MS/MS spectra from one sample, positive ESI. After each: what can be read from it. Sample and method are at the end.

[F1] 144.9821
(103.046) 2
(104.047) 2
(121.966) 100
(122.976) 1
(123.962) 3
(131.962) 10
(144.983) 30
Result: Reads as inorganic or metal-containing ion. (p = 0.80). RT 9.0 min.

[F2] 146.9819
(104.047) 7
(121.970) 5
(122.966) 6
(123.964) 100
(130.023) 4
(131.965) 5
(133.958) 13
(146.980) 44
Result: Reads as inorganic or metal-containing ion. (p = 0.80). RT 9.1 min.

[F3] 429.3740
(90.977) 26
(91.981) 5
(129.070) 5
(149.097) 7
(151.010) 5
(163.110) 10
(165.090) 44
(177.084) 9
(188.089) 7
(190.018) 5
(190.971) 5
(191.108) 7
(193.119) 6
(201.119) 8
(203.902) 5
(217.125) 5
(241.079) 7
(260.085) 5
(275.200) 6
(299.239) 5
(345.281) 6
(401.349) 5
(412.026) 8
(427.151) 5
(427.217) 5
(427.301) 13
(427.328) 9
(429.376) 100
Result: Best ion formula, uncertain: C29H49O2+. RT 9.1 min.

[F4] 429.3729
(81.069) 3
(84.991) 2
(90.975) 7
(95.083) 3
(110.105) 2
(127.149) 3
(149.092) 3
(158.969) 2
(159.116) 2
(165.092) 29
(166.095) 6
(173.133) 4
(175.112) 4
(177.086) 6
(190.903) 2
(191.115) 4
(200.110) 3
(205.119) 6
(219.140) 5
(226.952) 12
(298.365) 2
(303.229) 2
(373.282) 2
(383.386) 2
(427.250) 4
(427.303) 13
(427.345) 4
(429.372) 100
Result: Ion formula C29H49O2+; adduct and structure open. RT 9.1 min.

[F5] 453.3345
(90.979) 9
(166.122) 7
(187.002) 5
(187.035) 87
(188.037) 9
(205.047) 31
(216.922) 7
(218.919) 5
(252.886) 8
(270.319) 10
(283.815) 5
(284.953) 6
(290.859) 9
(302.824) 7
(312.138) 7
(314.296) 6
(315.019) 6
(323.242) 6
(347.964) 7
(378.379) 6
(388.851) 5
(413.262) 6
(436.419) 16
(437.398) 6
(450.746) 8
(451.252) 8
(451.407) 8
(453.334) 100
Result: Best ion formula, uncertain: C30H45O3+. A better scan would help confirm this. RT 9.1 min.

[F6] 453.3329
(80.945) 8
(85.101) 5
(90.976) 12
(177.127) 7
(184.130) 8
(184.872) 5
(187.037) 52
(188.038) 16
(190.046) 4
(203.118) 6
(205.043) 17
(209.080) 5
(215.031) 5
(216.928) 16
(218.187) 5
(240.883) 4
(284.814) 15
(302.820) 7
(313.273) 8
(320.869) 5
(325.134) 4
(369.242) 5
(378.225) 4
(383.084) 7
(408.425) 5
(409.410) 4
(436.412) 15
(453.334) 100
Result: Best ion formula, uncertain: C30H45O3+. A better scan would help confirm this. Much of the strong signal is not assigned to this ion. RT 9.1 min.

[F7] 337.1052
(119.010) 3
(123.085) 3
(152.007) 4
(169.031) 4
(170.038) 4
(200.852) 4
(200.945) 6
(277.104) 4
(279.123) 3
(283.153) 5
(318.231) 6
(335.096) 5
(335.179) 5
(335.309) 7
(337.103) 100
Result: Best ion formula, uncertain: C18H18NaO5+. A better scan would help confirm this. RT 9.1 min.

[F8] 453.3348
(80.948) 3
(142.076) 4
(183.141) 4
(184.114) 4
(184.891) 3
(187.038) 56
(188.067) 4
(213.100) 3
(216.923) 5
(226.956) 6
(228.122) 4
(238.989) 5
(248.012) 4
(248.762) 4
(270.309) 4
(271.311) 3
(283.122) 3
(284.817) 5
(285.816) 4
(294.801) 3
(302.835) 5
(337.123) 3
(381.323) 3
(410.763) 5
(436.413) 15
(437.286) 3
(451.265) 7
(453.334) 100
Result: Best ion formula, uncertain: C30H45O3+. (p = 0.66). RT 9.1 min.

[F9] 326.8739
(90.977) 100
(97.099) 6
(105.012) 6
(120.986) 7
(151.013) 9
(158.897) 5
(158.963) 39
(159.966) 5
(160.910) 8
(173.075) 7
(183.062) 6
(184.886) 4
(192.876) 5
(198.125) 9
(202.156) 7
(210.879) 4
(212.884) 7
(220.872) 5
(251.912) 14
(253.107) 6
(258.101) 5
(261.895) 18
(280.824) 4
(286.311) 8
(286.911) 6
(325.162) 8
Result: Reads as salt cluster ion (C2H4O4Cl2F3Na3K+). A better scan would help confirm this. (p = 0.91). RT 9.1 min.

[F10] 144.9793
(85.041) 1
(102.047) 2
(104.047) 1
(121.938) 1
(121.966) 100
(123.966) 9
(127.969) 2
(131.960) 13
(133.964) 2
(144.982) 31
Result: Reads as inorganic or metal-containing ion. (p = 0.80). RT 9.2 min.

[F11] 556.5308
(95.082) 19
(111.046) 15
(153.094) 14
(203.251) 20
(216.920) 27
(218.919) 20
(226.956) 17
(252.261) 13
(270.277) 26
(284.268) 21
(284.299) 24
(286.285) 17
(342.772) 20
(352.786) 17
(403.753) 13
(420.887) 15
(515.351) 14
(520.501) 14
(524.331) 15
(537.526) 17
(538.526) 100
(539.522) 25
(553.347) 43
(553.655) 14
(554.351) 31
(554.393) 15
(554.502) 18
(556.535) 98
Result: Best ion formula, uncertain: C34H70NO4+. Much of the strong signal is not assigned to this ion. RT 9.2 min.

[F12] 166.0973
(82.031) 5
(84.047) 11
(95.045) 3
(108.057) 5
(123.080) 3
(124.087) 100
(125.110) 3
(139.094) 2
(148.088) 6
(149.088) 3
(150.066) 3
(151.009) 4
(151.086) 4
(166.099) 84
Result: Losses from the precursor: C2H2O to 124.087. Ion C8H12N3O+, likely [M+H]+ of C8H11N3O; structure open. (p = 0.86). RT 9.2 min.
Structure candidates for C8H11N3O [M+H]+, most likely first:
  CC(=O)Nc1ccc(C)c(N)n1 (in silico): 8%
  CC(=O)Nc1cc(C)cc(N)n1 (in silico): 4%
  CC(=O)Nc1nc(N)ccc1C (in silico): 3%
  something else: 85%

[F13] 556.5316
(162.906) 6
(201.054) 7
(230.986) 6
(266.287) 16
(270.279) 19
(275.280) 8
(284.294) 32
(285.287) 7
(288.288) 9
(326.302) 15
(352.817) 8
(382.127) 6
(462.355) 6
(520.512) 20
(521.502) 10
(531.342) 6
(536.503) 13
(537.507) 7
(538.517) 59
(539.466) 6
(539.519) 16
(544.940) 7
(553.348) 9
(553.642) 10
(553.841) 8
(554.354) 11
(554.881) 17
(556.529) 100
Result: Losses from the precursor: 2 H2O to 520.512. Tentatively the lipid Cer 34:0;O3 (C34H69NO4, [M+H]+). RT 9.3 min.

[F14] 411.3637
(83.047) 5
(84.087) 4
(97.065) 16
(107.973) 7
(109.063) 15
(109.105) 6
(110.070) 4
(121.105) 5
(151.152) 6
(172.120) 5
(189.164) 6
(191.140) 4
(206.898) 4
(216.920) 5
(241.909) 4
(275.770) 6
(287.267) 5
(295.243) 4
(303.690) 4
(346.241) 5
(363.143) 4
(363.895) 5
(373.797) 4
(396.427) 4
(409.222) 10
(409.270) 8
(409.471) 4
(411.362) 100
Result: Best ion formula, uncertain: C29H47O+. A better scan would help confirm this. RT 9.3 min.

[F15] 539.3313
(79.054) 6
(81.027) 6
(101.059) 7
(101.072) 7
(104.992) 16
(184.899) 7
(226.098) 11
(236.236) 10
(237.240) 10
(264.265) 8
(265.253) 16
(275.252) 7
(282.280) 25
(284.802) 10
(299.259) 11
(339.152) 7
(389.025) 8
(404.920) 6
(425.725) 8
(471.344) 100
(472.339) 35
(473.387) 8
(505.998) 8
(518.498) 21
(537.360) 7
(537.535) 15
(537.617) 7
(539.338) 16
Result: By mass alone: 79.054 C6H7+. No confident formula. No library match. RT 9.3 min.

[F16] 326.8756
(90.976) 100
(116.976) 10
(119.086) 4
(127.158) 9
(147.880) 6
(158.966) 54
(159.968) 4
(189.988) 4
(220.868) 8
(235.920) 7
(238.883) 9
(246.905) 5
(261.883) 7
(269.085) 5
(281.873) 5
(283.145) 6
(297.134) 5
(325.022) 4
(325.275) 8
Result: Reads as salt cluster ion (C2H4O4Cl2F3Na3K+). A better scan would help confirm this. (p = 0.93). RT 9.4 min.

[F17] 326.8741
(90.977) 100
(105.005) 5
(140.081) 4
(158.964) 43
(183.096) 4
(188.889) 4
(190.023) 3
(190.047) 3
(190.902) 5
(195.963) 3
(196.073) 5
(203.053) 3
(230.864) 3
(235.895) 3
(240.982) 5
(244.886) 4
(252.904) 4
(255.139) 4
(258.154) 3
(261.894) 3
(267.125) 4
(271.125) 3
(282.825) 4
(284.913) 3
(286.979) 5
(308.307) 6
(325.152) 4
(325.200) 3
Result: Reads as salt cluster ion (C2H4O4Cl2F3Na3K+). A better scan would help confirm this. (p = 0.90). RT 9.4 min.

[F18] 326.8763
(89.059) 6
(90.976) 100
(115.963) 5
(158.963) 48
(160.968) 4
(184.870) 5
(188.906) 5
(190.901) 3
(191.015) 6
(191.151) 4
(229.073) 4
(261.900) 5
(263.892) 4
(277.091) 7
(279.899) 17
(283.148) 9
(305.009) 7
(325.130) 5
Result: Reads as inorganic or metal-containing ion. (p = 0.80). RT 9.4 min.

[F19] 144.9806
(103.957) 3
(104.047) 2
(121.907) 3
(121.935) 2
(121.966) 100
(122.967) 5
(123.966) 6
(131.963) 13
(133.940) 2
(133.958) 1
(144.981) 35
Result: Reads as inorganic or metal-containing ion. (p = 0.80). RT 9.5 min.

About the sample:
Organism or sample type: Homo sapiens
Mass spectrometer: impact
Material: feces
Clinical group: healthy
Time: day 18
Method: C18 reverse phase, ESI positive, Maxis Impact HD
Extract: ethanol-water (9:1)
Dataset: Malawi Legume Study
MassIVE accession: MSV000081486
